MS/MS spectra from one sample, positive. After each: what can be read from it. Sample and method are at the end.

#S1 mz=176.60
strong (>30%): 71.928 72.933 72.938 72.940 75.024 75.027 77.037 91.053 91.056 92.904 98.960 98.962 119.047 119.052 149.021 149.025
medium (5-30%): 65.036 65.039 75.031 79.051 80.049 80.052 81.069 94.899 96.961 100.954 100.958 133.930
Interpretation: No formula scored well. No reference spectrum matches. It comes off at 10.4 min.

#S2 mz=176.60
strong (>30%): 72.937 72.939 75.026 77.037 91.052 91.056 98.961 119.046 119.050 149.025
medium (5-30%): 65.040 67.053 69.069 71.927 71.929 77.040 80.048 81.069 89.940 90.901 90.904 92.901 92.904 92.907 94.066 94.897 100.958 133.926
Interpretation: Reads as inorganic or metal-containing ion. A better scan would help confirm this. (p = 0.78). It comes off at 10.5 min.

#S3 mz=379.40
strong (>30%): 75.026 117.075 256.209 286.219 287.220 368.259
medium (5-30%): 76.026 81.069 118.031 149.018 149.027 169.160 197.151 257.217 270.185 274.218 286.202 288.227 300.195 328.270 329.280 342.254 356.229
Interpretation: Low-mass fragments fit 81.069 C6H9+. No formula scored well. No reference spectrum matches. It comes off at 10.4 min.

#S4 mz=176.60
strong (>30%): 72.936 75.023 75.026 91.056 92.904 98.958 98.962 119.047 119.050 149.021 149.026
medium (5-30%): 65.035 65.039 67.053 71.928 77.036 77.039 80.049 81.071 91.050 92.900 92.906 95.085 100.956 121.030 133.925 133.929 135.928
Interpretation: Reads as inorganic or metal-containing ion. A better scan would help confirm this. (p = 0.78). It comes off at 10.6 min.

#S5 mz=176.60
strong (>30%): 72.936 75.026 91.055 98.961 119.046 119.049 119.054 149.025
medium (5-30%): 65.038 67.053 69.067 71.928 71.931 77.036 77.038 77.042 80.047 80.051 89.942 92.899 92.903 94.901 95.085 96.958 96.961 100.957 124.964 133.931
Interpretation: Reads as inorganic or metal-containing ion. A better scan would help confirm this. (p = 0.78). It comes off at 10.3 min.

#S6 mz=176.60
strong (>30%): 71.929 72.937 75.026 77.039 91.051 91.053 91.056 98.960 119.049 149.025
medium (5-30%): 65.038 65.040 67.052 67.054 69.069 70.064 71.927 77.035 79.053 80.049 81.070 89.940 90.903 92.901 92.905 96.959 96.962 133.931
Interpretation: Reads as inorganic or metal-containing ion. A better scan would help confirm this. (p = 0.78). It comes off at 10.3 min.

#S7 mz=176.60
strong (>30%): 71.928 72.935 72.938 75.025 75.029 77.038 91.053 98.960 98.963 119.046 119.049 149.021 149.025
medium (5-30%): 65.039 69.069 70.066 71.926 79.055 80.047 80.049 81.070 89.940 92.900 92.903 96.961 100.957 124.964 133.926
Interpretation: No formula scored well. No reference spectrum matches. It comes off at 10.5 min.

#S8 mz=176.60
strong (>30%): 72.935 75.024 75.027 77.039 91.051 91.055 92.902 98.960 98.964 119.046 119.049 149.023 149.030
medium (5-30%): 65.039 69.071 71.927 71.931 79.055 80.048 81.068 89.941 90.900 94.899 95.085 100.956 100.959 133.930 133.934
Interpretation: No formula scored well. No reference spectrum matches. It comes off at 10.5 min.

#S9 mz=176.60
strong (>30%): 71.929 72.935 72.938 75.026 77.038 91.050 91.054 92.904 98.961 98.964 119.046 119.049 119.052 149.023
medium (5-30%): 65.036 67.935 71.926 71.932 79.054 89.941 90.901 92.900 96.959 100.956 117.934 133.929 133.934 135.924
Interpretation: No formula scored well. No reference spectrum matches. It comes off at 10.4 min.

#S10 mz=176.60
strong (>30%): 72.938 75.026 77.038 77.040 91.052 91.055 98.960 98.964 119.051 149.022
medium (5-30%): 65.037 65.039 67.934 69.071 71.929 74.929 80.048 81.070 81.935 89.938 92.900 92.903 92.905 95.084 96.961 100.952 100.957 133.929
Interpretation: Reads as inorganic or metal-containing ion. A better scan would help confirm this. (p = 0.78). It comes off at 10.3 min.

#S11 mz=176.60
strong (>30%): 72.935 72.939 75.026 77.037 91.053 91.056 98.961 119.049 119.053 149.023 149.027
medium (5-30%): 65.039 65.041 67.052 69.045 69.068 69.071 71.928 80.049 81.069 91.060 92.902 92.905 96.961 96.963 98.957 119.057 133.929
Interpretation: No formula scored well. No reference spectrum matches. It comes off at 10.4 min.

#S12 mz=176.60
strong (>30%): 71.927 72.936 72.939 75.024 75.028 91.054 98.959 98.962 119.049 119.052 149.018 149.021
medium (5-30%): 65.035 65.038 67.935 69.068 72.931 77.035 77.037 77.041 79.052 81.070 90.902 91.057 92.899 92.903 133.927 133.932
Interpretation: Reads as inorganic or metal-containing ion. A better scan would help confirm this. (p = 0.78). It comes off at 10.3 min.

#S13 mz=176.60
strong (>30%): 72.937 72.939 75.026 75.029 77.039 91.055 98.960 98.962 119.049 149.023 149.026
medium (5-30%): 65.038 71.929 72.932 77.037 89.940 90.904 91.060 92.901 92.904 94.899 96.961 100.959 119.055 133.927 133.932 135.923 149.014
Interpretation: No formula scored well. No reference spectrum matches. It comes off at 10.4 min.

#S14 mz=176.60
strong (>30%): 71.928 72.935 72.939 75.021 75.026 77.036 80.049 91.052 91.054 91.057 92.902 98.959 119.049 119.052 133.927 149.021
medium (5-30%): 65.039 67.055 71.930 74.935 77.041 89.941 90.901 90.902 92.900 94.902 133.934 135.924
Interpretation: No formula scored well. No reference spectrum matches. It comes off at 10.4 min.

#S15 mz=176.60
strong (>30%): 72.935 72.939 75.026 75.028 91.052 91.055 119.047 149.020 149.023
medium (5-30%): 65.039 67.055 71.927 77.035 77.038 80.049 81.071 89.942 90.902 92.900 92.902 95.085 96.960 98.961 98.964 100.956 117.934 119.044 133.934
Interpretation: No formula scored well. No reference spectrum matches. It comes off at 10.4 min.

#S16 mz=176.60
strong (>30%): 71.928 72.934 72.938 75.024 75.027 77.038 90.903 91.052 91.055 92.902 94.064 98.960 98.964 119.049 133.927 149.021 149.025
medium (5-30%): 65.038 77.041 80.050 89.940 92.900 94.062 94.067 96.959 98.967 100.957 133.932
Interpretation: No formula scored well. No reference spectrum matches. It comes off at 10.5 min.

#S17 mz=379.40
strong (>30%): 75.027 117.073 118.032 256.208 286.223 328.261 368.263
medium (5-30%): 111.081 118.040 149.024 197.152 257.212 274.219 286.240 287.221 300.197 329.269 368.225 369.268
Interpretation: Low-mass fragments fit 118.040 C6H4N3+, 111.081 C7H11O+. No formula scored well. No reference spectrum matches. It comes off at 10.6 min.

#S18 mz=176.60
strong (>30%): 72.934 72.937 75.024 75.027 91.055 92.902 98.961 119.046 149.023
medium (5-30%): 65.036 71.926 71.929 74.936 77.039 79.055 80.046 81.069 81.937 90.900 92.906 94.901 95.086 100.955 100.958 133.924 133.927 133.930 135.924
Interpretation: No formula scored well. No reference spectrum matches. It comes off at 10.3 min.

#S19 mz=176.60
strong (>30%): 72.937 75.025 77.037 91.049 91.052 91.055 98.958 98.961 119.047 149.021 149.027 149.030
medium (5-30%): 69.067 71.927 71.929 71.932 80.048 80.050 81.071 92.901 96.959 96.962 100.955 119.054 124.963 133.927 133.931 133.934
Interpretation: Reads as inorganic or metal-containing ion. A better scan would help confirm this. (p = 0.78). It comes off at 10.3 min.

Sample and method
Organism listed for the study: Water
Material: drinking water passive sampler extract
Method: in-house method, reversed-phase LC-HRMS
Accession: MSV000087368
